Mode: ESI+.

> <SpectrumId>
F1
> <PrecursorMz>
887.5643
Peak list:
mz 121.1044 | height 88; mz 157.1000 | height 36; mz 184.0758 | height 147; mz 203.1848 | height 100; mz 267.2659 | height 44; mz 287.2422 | height 66; mz 339.2878 | height 146 | annotation C21H39O3+; mz 341.3068 | height 230 | annotation C21H41O3+;
mz 342.3177 | height 49; mz 463.3942 | height 34; mz 625.5193 | height 670; mz 626.4629 | height 35; mz 626.5187 | height 324; mz 627.4248 | height 39; mz 627.5384 | height 999 | annotation C41H71O4+; mz 627.9320 | height 32;
mz 628.5403 | height 358; mz 629.5414 | height 92; mz 698.5249 | height 67; mz 703.5478 | height 32; mz 883.5327 | height 53; mz 884.5018 | height 90; mz 885.4895 | height 40; mz 885.5615 | height 32;
mz 887.5693 | height 40 | annotation C47H84O13P+ (precursor)
$$$$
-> A weak lead: PI 38:4, C47H83O13P, [M+H]+. Estimated probability 0.51. Observed at 632 s.

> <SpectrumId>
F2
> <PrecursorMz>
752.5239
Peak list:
mz 86.0984 | height 76 | annotation C5H12N+; mz 95.0825 | height 37; mz 125.0020 | height 36; mz 135.1196 | height 48; mz 146.9825 | height 234; mz 184.0754 | height 999; mz 185.0795 | height 65; mz 361.2728 | height 53 | annotation C23H37O3+;
mz 362.2769 | height 35; mz 392.3040 | height 48; mz 547.4747 | height 105 | annotation C35H63O4+; mz 548.4867 | height 43; mz 569.4566 | height 153; mz 570.4791 | height 36; mz 577.5199 | height 164 | annotation C37H69O4+; mz 578.5273 | height 86;
mz 613.5384 | height 44; mz 693.4385 | height 91; mz 694.4420 | height 49 | annotation C38H65NO8P+ (loss of C4H10); mz 695.4658 | height 40 | annotation C39H68O8P+ (loss of C3H7N); mz 748.5164 | height 95; mz 748.5615 | height 58; mz 748.6086 | height 49; mz 749.0181 | height 84;
mz 749.5117 | height 100; mz 749.5876 | height 113; mz 750.5681 | height 39; mz 752.5187 | height 542 | annotation C42H75NO8P+ (precursor)
$$$$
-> Likely the lipid PC 34:5 (C42H74NO8P, [M+H]+). Estimated probability 0.81. Observed at 638 s.

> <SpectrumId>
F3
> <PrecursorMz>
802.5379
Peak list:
mz 86.0958 | height 60 | annotation C5H12N+; mz 93.0679 | height 41; mz 146.9816 | height 195; mz 161.1444 | height 47; mz 184.0748 | height 999; mz 185.0796 | height 55; mz 203.1335 | height 39; mz 218.0136 | height 39;
mz 258.1577 | height 49; mz 284.0022 | height 64; mz 285.2530 | height 46; mz 339.2895 | height 60 | annotation C21H39O3+; mz 413.2035 | height 51; mz 597.4848 | height 80; mz 598.4852 | height 53; mz 619.4694 | height 285;
mz 620.4772 | height 48 | annotation C37H67NO4P+; mz 621.4789 | height 73; mz 624.5000 | height 43; mz 627.5279 | height 80; mz 628.5278 | height 53; mz 651.5315 | height 39; mz 657.5802 | height 60 | annotation C43H77O4+; mz 743.4708 | height 291 | annotation C43H68O8P+ (loss of C3H9N);
mz 799.5034 | height 53; mz 800.5434 | height 83; mz 800.6498 | height 48; mz 802.5472 | height 523 | annotation C46H77NO8P+ (precursor)
$$$$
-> Ion C46H77NO8P+, likely [M+H]+ of C46H76NO8P; structure open. Estimated probability 0.83. Observed at 640 s.

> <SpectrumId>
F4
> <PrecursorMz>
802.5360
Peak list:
mz 86.0952 | height 115 | annotation C5H12N+; mz 87.0441 | height 482 | annotation C4H7O2+; mz 104.1070 | height 60 | annotation C5H14NO+; mz 146.9826 | height 188 | annotation C2H5NaO4P+; mz 159.1389 | height 57 | annotation C9H19O2+; mz 184.0754 | height 999; mz 200.1207 | height 94; mz 203.1271 | height 58 | annotation C10H19O4+;
mz 229.1354 | height 69; mz 258.1674 | height 76 | annotation C11H25NNaO4+; mz 284.0016 | height 214; mz 287.1820 | height 133; mz 311.2669 | height 58; mz 437.1970 | height 60; mz 597.4838 | height 115; mz 619.4746 | height 358;
mz 620.4718 | height 145; mz 623.4946 | height 82; mz 624.5161 | height 61; mz 658.5653 | height 64; mz 743.4683 | height 240 | annotation C41H69NaO8P+ (loss of C3H9N); mz 744.4589 | height 248 | annotation C40H68NNaO8P+ (loss of C4H10); mz 747.4964 | height 124; mz 780.5492 | height 85;
mz 781.5515 | height 60; mz 799.5596 | height 79; mz 800.5309 | height 60; mz 802.5370 | height 960
$$$$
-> Best ion formula, uncertain: C44H78NNaO8P+. Estimated probability 0.58. Observed at 643 s.

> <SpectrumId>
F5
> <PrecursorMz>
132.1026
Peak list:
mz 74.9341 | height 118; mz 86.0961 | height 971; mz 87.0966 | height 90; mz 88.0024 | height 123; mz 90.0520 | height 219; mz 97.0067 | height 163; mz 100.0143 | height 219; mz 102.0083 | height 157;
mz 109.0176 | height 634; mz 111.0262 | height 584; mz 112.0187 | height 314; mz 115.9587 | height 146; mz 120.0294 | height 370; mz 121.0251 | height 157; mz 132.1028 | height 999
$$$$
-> The ion is C6H14NO2+. This scan alone may not settle the call. Some main peaks are unassigned, so the spectrum may be mixed. Observed at 644 s.

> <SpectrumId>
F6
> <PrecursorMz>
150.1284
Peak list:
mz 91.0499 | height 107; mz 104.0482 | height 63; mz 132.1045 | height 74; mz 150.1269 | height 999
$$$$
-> Best ion formula, uncertain: C10H16N+. Observed at 646 s.

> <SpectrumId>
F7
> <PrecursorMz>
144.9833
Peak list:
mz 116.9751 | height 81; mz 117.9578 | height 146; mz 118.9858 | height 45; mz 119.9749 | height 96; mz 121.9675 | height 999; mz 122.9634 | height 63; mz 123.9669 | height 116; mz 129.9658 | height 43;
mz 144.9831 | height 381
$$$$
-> Best ion formula, uncertain: C2H7ClO3P+. This scan alone may not settle the call. Some main peaks are unassigned, so the spectrum may be mixed. Observed at 647 s.

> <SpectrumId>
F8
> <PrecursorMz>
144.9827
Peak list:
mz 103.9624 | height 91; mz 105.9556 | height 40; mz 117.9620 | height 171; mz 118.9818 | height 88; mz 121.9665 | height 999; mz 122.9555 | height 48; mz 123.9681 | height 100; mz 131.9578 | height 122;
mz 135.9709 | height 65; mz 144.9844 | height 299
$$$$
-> Likely inorganic or metal-containing ion. Estimated probability 0.80. Observed at 647 s.

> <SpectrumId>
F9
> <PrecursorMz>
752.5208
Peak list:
mz 86.0960 | height 90 | annotation C5H12N+; mz 124.9995 | height 24 | annotation C2H6O4P+; mz 146.9828 | height 241; mz 184.0750 | height 262; mz 361.2743 | height 59 | annotation C23H37O3+; mz 498.2935 | height 28; mz 547.4756 | height 106 | annotation C35H63O4+; mz 548.4791 | height 35;
mz 569.4535 | height 209; mz 570.4584 | height 91; mz 571.4907 | height 39; mz 577.5208 | height 138 | annotation C37H69O4+; mz 578.5145 | height 29 | annotation C36H68NO4+; mz 608.5221 | height 26; mz 609.5212 | height 29; mz 613.5626 | height 69 | annotation C41H73O3+;
mz 693.4481 | height 201 | annotation C39H66O8P+ (loss of C3H9N); mz 694.4658 | height 48; mz 695.4665 | height 33 | annotation C39H68O8P+ (loss of C3H7N); mz 697.4724 | height 23; mz 709.3773 | height 63; mz 713.4161 | height 22; mz 748.5329 | height 24; mz 749.0318 | height 28;
mz 749.5237 | height 44; mz 749.6495 | height 26; mz 750.5508 | height 42; mz 752.5206 | height 999 | annotation C42H75NO8P+ (precursor)
$$$$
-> Best ion formula, uncertain: C42H75NO8P+. Estimated probability 0.75. Observed at 648 s.

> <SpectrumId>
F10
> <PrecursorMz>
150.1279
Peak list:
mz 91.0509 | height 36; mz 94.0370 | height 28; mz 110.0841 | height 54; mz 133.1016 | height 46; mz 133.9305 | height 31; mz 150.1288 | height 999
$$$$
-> The ion is C10H16N+. Observed at 651 s.

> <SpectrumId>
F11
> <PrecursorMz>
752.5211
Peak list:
mz 86.0964 | height 53 | annotation C5H12N+; mz 87.0454 | height 33 | annotation C4H7O2+; mz 125.0006 | height 38 | annotation C2H6O4P+; mz 146.9833 | height 369 | annotation C4H4O4P+; mz 147.9857 | height 24; mz 184.0733 | height 327 | annotation C5H15NO4P+; mz 185.0767 | height 35; mz 390.3802 | height 24;
mz 439.2220 | height 30; mz 547.4770 | height 111 | annotation C35H63O4+; mz 548.4803 | height 69; mz 569.4561 | height 161; mz 570.4588 | height 93; mz 573.4908 | height 40 | annotation C37H65O4+; mz 577.5239 | height 82 | annotation C37H69O4+; mz 578.5333 | height 26;
mz 613.5520 | height 33; mz 693.4446 | height 160 | annotation C39H66O8P+ (loss of C3H9N); mz 694.4484 | height 72; mz 697.4949 | height 22; mz 709.3766 | height 72; mz 710.3766 | height 27; mz 711.3776 | height 41; mz 748.4830 | height 28;
mz 749.5159 | height 34; mz 749.5735 | height 29; mz 750.2620 | height 24; mz 752.5210 | height 999 | annotation C42H75NO8P+ (precursor)
$$$$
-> Best ion formula, uncertain: C42H75NO8P+. Estimated probability 0.50. Observed at 653 s.

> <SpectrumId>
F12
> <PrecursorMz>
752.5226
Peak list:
mz 86.0972 | height 106 | annotation C5H12N+; mz 146.9833 | height 413 | annotation C4H4O4P+; mz 157.1263 | height 43; mz 164.9909 | height 51; mz 184.0746 | height 599; mz 185.0779 | height 43; mz 289.3081 | height 33; mz 361.2721 | height 34 | annotation C23H37O3+;
mz 547.4782 | height 233 | annotation C35H63O4+; mz 548.4737 | height 72; mz 569.4541 | height 283; mz 570.4545 | height 64; mz 571.4581 | height 35; mz 572.4471 | height 33; mz 573.4872 | height 68; mz 577.5228 | height 155 | annotation C37H69O4+;
mz 578.4014 | height 37; mz 578.5246 | height 60; mz 613.5547 | height 36; mz 693.4548 | height 186 | annotation C39H66O8P+ (loss of C3H9N); mz 694.4448 | height 65 | annotation C38H65NO8P+ (loss of C4H10); mz 695.4534 | height 48; mz 709.3837 | height 77; mz 710.3905 | height 47;
mz 749.4655 | height 38; mz 749.5846 | height 64; mz 750.5352 | height 46; mz 752.5196 | height 999 | annotation C42H75NO8P+ (precursor)
$$$$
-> Best ion formula, uncertain: C42H75NO8P+. Estimated probability 0.50. Observed at 654 s.

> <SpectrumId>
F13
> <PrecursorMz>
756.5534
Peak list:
mz 86.0966 | height 53 | annotation C5H12N+; mz 125.0023 | height 41; mz 146.9834 | height 231 | annotation C4H4O4P+; mz 184.0746 | height 999; mz 185.0783 | height 61; mz 551.5012 | height 57; mz 570.4691 | height 52; mz 573.4837 | height 72;
mz 574.4884 | height 35; mz 697.4797 | height 52 | annotation C39H70O8P+ (loss of C3H9N); mz 698.4873 | height 44; mz 752.5189 | height 43; mz 753.5206 | height 145; mz 754.5304 | height 90; mz 756.5522 | height 488 | annotation C42H79NO8P+ (precursor)
$$$$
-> Ion C42H79NO8P+, likely [M+H]+ of C42H78NO8P; structure open. Estimated probability 0.84. Observed at 656 s.

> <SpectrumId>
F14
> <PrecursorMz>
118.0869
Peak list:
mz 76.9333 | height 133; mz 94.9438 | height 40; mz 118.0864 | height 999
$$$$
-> Best ion formula, uncertain: C5H12NO2+. Observed at 660 s.

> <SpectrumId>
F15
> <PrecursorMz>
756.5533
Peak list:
mz 86.0972 | height 31 | annotation C5H12N+; mz 124.9983 | height 29; mz 146.9832 | height 205 | annotation C4H4O4P+; mz 184.0746 | height 712; mz 185.0785 | height 26; mz 551.5052 | height 76 | annotation C35H67O4+; mz 552.5078 | height 32; mz 573.4858 | height 97;
mz 574.4860 | height 31 | annotation C36H64NO4+; mz 697.4769 | height 124 | annotation C39H70O8P+ (loss of C3H9N); mz 698.4834 | height 32 | annotation C38H69NO8P+ (loss of C4H10); mz 752.5163 | height 30; mz 753.5188 | height 65; mz 754.5280 | height 43; mz 756.5528 | height 999 | annotation C42H79NO8P+ (precursor)
$$$$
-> Ion C42H79NO8P+, likely [M+H]+ of C42H78NO8P; structure open. Estimated probability 0.85. Observed at 662 s.

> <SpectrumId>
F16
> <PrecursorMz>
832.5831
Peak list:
mz 87.0437 | height 83 | annotation C4H7O2+; mz 137.1081 | height 33; mz 146.9848 | height 64 | annotation C4H4O4P+; mz 184.0740 | height 999 | annotation C5H15NO4P+; mz 185.0841 | height 55; mz 200.1241 | height 47; mz 229.1438 | height 120 | annotation C12H21O4+; mz 233.1795 | height 43;
mz 282.0156 | height 33; mz 284.0009 | height 73; mz 287.1871 | height 64 | annotation C15H27O5+; mz 341.3041 | height 56 | annotation C21H41O3+; mz 374.2359 | height 34; mz 649.5095 | height 69; mz 650.5136 | height 39; mz 651.5410 | height 380;
mz 652.5449 | height 102; mz 653.5393 | height 79; mz 773.5135 | height 77 | annotation C45H74O8P+ (loss of C3H9N); mz 774.5204 | height 81; mz 775.5329 | height 53 | annotation C45H76O8P+ (loss of C3H7N); mz 828.5389 | height 36; mz 829.5783 | height 54; mz 830.5688 | height 45;
mz 832.5791 | height 371 | annotation C48H83NO8P+ (precursor)
$$$$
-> Ion C48H83NO8P+, likely [M+H]+ of C48H82NO8P; structure open. Estimated probability 0.75. Observed at 667 s.

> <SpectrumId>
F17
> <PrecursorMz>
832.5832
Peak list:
mz 86.0956 | height 63 | annotation C5H12N+; mz 87.0448 | height 228 | annotation C4H7O2+; mz 146.9829 | height 198; mz 184.0740 | height 999; mz 187.1476 | height 40; mz 200.1228 | height 119; mz 201.1649 | height 56 | annotation C15H21+; mz 267.9993 | height 41;
mz 284.7087 | height 46; mz 286.0042 | height 36; mz 341.3067 | height 41 | annotation C21H41O3+; mz 551.5049 | height 41; mz 577.4822 | height 41; mz 627.5313 | height 85; mz 649.4095 | height 40; mz 649.5122 | height 245;
mz 650.5192 | height 68; mz 651.4710 | height 35; mz 651.5386 | height 370; mz 652.5438 | height 116; mz 653.5449 | height 62; mz 734.5685 | height 55; mz 769.4728 | height 44; mz 773.5130 | height 199 | annotation C43H75NaO8P+ (loss of C3H9N);
mz 774.5163 | height 111; mz 828.5687 | height 54; mz 829.5418 | height 72; mz 832.5855 | height 713 | annotation C46H84NNaO8P+ (precursor)
$$$$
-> Best ion formula, uncertain: C46H84NNaO8P+. Class: Glycerophospholipids. Estimated probability 0.61. Observed at 672 s.

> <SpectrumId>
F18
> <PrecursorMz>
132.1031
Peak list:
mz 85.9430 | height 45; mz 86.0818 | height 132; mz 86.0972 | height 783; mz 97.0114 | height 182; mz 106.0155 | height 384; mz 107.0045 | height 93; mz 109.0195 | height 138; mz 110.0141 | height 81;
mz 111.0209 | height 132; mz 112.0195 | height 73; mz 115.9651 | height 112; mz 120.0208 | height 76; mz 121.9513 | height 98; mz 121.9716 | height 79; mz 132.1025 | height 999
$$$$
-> Ion C6H14NO2+, likely [M+H]+ of C6H13NO2; structure open. Observed at 678 s.

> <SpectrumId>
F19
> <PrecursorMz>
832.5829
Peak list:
mz 87.0446 | height 89 | annotation C4H7O2+; mz 125.0012 | height 36; mz 146.9844 | height 116 | annotation C4H4O4P+; mz 175.1101 | height 34; mz 184.0748 | height 988; mz 185.0762 | height 56; mz 267.2714 | height 36; mz 283.9982 | height 50;
mz 300.0192 | height 36; mz 623.5103 | height 34; mz 624.5229 | height 38; mz 627.5351 | height 82; mz 649.4479 | height 35; mz 649.5198 | height 428; mz 650.5266 | height 190; mz 651.5354 | height 182;
mz 652.5406 | height 107; mz 773.5156 | height 205 | annotation C43H75NaO8P+ (loss of C3H9N); mz 774.5112 | height 112 | annotation C42H74NNaO8P+ (loss of C4H10); mz 775.5146 | height 75; mz 782.5839 | height 31; mz 828.5558 | height 81; mz 829.5836 | height 63; mz 830.4920 | height 45;
mz 830.5684 | height 50; mz 832.5850 | height 999 | annotation C46H84NNaO8P+ (precursor)
$$$$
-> Best ion formula, uncertain: C46H84NNaO8P+. Estimated probability 0.61. Observed at 679 s.

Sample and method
Organism or sample type: Mus musculus
MS platform: maXis
Run details: material: fetal brain; treatment: saline, Streptococcus
Dataset: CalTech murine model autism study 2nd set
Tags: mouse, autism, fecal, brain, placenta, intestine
